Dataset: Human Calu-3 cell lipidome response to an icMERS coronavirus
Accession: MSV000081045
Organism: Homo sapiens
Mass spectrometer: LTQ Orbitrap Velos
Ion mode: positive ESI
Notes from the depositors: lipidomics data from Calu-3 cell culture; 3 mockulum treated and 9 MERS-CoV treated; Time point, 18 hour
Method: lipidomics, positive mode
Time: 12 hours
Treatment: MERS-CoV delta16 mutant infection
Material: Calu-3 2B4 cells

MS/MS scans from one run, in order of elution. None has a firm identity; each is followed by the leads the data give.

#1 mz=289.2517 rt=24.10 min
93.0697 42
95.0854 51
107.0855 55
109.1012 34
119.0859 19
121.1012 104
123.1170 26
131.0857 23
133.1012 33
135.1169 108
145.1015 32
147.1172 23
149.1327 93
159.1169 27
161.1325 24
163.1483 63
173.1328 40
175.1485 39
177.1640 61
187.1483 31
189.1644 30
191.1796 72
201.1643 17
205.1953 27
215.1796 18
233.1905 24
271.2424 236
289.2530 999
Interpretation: C20H33O+; most likely C20H34O2 as [M+H-H2O]+. No structure assigned. Likely class: Fatty Acyls. Estimated probability 0.82.
Annotated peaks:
289.2530: C20H33O+ precursor
271.2424: C20H31+ loss of H2O
233.1905: C16H25O+ loss of C4H8
215.1796: C16H23+ loss of C4H10O
205.1953: C15H25+ loss of C5H8O
201.1643: C15H21+ loss of C5H12O
191.1796: C14H23+ loss of C6H10O
189.1644: C14H21+
187.1483: C14H19+
177.1640: C13H21+
175.1485: C13H19+
173.1328: C13H17+
163.1483: C12H19+
161.1325: C12H17+
159.1169: C12H15+
149.1327: C11H17+
147.1172: C11H15+
145.1015: C11H13+
135.1169: C10H15+
133.1012: C10H13+
131.0857: C10H11+
123.1170: C9H15+
121.1012: C9H13+
119.0859: C9H11+
109.1012: C8H13+
107.0855: C8H11+
95.0854: C7H11+
93.0697: C7H9+

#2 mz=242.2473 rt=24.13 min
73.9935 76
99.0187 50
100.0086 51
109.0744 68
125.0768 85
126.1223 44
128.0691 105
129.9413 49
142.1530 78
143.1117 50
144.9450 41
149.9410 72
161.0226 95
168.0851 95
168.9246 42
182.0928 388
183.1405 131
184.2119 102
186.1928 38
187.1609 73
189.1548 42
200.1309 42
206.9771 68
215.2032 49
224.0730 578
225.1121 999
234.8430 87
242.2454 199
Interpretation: Tentative composition C15H32NO+. This scan alone may not settle the call. Much of the strong signal is not assigned to this ion.

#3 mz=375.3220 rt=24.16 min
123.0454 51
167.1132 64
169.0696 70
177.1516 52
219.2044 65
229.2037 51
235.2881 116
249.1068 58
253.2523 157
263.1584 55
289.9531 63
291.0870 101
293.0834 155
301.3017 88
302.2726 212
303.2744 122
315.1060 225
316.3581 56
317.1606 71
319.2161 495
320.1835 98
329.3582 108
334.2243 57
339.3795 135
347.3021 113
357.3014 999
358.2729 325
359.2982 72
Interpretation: Tentative composition C23H44NaO2+. Another ion of the same compound would help confirm this.

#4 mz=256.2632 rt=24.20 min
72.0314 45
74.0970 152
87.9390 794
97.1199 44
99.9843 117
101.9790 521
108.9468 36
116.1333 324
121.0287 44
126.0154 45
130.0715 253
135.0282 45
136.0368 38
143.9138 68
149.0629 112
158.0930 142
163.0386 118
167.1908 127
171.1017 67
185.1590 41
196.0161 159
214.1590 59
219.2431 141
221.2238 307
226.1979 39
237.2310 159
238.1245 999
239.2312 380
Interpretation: By mass alone: 74.0970 C4H12N+. No formula scored well. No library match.

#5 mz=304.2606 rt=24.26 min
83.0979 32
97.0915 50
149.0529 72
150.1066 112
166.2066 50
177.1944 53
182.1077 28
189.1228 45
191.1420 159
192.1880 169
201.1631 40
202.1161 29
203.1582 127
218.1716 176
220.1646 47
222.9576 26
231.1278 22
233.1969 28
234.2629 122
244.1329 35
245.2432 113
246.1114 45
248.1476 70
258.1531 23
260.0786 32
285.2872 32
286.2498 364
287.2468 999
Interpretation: Ion formula C18H35NNaO+; adduct and structure open. Another ion of the same compound would help confirm this. Much of the strong signal is not assigned to this ion.

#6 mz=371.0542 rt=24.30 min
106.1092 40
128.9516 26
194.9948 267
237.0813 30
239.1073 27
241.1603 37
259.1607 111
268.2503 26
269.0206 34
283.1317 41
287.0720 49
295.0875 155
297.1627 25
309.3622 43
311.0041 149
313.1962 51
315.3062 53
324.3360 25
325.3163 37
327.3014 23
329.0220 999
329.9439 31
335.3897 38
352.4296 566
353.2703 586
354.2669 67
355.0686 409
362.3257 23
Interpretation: Likely metal adduct ion. This scan alone may not settle the call. Estimated probability 0.72.

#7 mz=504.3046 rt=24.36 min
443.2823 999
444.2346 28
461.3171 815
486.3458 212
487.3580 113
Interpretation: Ion formula C23H48NNaO7P+; adduct and structure open. This scan alone may not settle the call. Much of the strong signal is not assigned to this ion.

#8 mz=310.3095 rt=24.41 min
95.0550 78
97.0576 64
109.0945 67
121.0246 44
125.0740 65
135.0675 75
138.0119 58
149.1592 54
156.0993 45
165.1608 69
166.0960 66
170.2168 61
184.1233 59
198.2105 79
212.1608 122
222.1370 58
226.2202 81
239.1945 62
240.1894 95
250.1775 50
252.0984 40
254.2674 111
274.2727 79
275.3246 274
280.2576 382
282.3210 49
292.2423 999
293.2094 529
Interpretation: Tentative composition C20H40NO+. This scan alone may not settle the call. Much of the strong signal is not assigned to this ion.
